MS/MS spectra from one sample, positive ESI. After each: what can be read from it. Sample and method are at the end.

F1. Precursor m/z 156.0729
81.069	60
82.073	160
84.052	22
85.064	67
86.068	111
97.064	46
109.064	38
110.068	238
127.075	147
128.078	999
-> Ion formula C8H11O3+; adduct and structure open. The selected precursor is its M+1 isotope peak. It comes off at 216 s.

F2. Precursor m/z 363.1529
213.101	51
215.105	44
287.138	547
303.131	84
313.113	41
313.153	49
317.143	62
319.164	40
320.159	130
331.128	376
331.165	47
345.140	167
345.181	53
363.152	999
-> Ion C18H23N2O6+, likely [M+H]+ of C18H22N2O6; structure open. It comes off at 222 s.
Assigned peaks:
- 213.101 C13H13N2O+
- 215.105 C14H15O2+
- 287.138 C16H19N2O3+ (loss of C2H4O3)
- 319.164 C17H23N2O4+ (loss of CO2)
- 331.128 C17H19N2O5+ (loss of CH4O)
- 363.152 precursor

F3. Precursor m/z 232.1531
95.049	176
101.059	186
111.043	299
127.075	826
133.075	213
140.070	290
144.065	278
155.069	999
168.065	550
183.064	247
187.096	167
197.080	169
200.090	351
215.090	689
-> Ion formula probably C11H22NO4+. It comes off at 215 s.
Assigned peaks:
- 95.049 C6H7O+
- 101.059 C5H9O2+
- 111.043 C6H7O2+
- 127.075 C7H11O2+
- 155.069 C8H11O3+ (loss of C3H11NO)
- 187.096 C9H15O4+ (loss of C2H7N)

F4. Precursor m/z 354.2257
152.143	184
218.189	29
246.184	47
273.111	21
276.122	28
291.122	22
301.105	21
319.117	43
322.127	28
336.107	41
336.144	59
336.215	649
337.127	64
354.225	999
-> [M+H]+ of C19H31NO5; a weak lead is CC(C)(C)c1ccc(CCCNC(C=O)C(O)C(O)C(O)CO)cc1 or something close to it. It comes off at 217 s.
Assigned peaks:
- 152.143 C10H18N+
- 218.189 C15H24N+
- 246.184 C16H24NO+
- 336.215 C19H30NO4+ (loss of H2O)
- 354.225 precursor

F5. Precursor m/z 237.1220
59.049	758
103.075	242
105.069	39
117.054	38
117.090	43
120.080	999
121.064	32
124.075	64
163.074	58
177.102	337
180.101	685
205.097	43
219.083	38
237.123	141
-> [M+H]+ of C12H16N2O3; a weak lead is methyl (2S)-2-[(2-aminoacetyl)amino]-3-phenylpropanoate, COC(=O)C(Cc1ccccc1)NC(=O)CN or something close to it. Likely class: Carboxylic acids and derivatives. It comes off at 224 s.
Ranked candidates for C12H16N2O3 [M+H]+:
- methyl (2S)-2-[(2-aminoacetyl)amino]-3-phenylpropanoate, COC(=O)C(Cc1ccccc1)NC(=O)CN (53%)
- other (47%)
Assigned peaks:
- 59.049 C3H7O+
- 103.075 C5H11O2+
- 117.090 C6H13O2+
- 120.080 C8H10N+
- 124.075 C7H10NO+
- 163.074 C10H11O2+ (loss of C2H6N2O)
- 177.102 C10H13N2O+ (loss of C2H4O2)
- 180.101 C10H14NO2+ (loss of C2H3NO)
- 205.097 C11H13N2O2+ (loss of CH4O)
- 237.123 precursor

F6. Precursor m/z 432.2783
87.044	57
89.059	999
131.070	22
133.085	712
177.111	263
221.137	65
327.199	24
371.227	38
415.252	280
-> Likely Nonaethylene glycol, OCCOCCOCCOCCOCCOCCOCCOCCOCCO (C18H38O10, [M+NH4]+). Likely class: Organooxygen compounds. It comes off at 219 s.
Ranked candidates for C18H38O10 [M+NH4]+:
- Nonaethylene glycol, OCCOCCOCCOCCOCCOCCOCCOCCOCCO (88%)
- other (12%)
Assigned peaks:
- 87.044 C4H7O2+
- 89.059 C4H9O2+ (piece *CCOCCO)
- 133.085 C6H13O3+ (piece *CCOCCOCCO)
- 177.111 C8H17O4+ (piece *CCOCCOCCOCCO)
- 221.137 C10H21O5+ (piece *CCOCCOCCOCCOCCO)
- 415.252 C18H39O10+ (loss of NH3)

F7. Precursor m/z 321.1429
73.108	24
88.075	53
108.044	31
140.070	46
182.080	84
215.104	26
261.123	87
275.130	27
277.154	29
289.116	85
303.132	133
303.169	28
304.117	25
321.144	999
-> Ion formula C16H21N2O5+; adduct and structure open. This scan alone may not settle the call. It comes off at 216 s.
Assigned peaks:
- 88.075 C4H10NO+
- 108.044 C6H6NO+
- 140.070 C7H10NO2+
- 182.080 C9H12NO3+
- 277.154 C15H21N2O3+ (loss of CO2)
- 289.116 C15H17N2O4+ (loss of CH4O)
- 303.132 C16H19N2O4+ (loss of H2O)
- 304.117 C16H18NO5+ (loss of NH3)
- 321.144 precursor

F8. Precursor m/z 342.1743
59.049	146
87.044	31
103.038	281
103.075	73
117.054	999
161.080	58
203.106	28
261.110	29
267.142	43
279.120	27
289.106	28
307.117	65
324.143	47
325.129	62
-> [M+NH4]+ of C13H24O9; best candidate, uncertain: COC(=O)COCCOCCOCCOCCOCC(=O)O. Likely class: Carboxylic acids and derivatives. It comes off at 220 s.
Ranked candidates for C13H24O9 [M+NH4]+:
- COC(=O)COCCOCCOCCOCCOCC(=O)O (57%)
- other (43%)
Assigned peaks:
- 59.049 C3H7O+
- 103.038 C4H7O3+
- 103.075 C5H11O2+
- 117.054 C5H9O3+
- 161.080 C7H13O4+
- 267.142 C11H23O7+ (loss of C2H5NO2)

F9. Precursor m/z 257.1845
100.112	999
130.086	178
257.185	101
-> Ion C13H25N2O3+, likely [M+H]+ of C13H24N2O3; structure open. Likely class: Carboxylic acids and derivatives. It comes off at 217 s.
Ranked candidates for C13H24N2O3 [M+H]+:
- CCC(C)C(NC)C(=O)N1CCCC1C(=O)OC (in silico) (12%)
- other (88%)
Assigned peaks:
- 100.112 C6H14N+
- 130.086 C6H12NO2+
- 257.185 precursor

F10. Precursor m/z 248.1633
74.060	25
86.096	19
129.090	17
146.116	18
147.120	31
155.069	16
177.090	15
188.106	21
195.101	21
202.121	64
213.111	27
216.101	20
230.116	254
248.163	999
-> Ion formula probably C15H22NO2+. It comes off at 216 s.

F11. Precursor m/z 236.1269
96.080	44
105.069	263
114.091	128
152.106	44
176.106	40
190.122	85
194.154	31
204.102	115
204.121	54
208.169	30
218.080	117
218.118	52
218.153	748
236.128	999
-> Ion C13H18NO3+, likely [M+H]+ of C13H17NO3; structure open. It comes off at 222 s.

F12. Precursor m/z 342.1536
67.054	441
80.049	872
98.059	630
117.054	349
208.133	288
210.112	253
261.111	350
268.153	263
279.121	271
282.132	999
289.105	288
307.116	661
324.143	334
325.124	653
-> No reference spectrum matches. Candidate ion formulas, none certain: C16H24NO7+ (score 0.84, explains 90%). If C16H24NO7+: fragment formulas: 324.143 C16H22NO6+, 307.116 C16H19O6+, 289.105 C16H17O5+, 282.132 C14H20NO5+, 279.121 C15H19O5+, 268.153 C14H22NO4+, 261.111 C15H17O4+, 210.112 C11H16NO3+, 208.133 C12H18NO2+, 117.054 C5H9O3+, 67.054 C5H7+. Precursor loses H2O to 324.143, H2O + NH3 to 307.116, C2H4O2 to 282.132, C2H2O3 to 268.153. It comes off at 224 s.

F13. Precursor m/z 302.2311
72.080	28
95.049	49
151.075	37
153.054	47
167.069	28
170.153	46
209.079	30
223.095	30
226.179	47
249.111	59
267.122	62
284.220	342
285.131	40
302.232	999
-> Ion formula probably C16H32NO4+. The call may need more than this one scan. It comes off at 221 s.
Assigned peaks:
- 95.049 C6H7O+
- 151.075 C9H11O2+
- 153.054 C8H9O3+
- 170.153 C10H20NO+
- 226.179 C13H24NO2+ (loss of C3H8O2)
- 284.220 C16H30NO3+ (loss of H2O)
- 302.232 precursor

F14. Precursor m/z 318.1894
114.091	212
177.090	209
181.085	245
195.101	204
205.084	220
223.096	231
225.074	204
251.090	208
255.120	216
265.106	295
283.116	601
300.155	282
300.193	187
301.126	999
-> Ion formula probably C15H28NO6+. The call may need more than this one scan. It comes off at 219 s.

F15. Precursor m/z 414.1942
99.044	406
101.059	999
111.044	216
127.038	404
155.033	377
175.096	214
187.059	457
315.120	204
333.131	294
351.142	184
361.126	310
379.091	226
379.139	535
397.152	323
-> Ion C16H32NO11+, likely [M+NH4]+ of C16H28O11; structure open. This scan alone may not settle the call. It comes off at 224 s.
Assigned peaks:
- 99.044 C5H7O2+
- 101.059 C5H9O2+
- 111.044 C6H7O2+
- 127.038 C6H7O3+
- 155.033 C7H7O4+
- 175.096 C8H15O4+
- 187.059 C8H11O5+

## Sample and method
Source given for the study: environmental samples
Study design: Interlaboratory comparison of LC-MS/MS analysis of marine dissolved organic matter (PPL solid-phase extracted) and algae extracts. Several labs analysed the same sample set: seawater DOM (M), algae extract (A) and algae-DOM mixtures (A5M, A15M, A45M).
Sample: material: algae extract 5% in marine DOM; extract: PPL solid-phase extraction; method: laboratory 30
Title: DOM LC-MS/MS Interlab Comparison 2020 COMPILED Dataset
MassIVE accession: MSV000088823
